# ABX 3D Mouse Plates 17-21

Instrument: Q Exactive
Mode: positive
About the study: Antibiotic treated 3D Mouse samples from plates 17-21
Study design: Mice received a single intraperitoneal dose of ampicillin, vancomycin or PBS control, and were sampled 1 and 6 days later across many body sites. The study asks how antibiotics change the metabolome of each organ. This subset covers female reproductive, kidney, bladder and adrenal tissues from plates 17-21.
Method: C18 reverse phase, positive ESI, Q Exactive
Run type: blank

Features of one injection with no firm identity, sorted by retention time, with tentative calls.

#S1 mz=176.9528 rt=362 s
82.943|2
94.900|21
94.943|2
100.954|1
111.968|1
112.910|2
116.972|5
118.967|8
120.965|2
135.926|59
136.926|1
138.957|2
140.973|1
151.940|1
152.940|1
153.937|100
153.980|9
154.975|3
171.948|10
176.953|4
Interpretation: Reads as inorganic or metal-containing ion.

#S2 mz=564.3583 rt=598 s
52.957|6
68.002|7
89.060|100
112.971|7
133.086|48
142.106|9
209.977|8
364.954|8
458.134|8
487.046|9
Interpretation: [M+NH4]+ of C24H50O13, probably dodecaethylene glycol, OCCOCCOCCOCCOCCOCCOCCOCCOCCOCCOCCOCCO. Class: Organooxygen compounds.
Structure candidates for C24H50O13 [M+NH4]+, most likely first: dodecaethylene glycol, OCCOCCOCCOCCOCCOCCOCCOCCOCCOCCOCCOCCO 0.82 | something else 0.18
Peaks: 89.060: C4H9O2+ (piece *CCOCCO) | 133.086: C6H13O3+ (piece *CCOCCOCCO)

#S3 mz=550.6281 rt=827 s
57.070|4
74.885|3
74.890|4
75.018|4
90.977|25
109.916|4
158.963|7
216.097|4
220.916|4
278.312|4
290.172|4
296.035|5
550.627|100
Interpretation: Ion formula probably C38H80N+.

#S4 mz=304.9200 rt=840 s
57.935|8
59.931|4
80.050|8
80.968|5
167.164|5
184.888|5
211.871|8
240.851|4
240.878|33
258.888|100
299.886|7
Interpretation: Reads as inorganic or metal-containing ion.
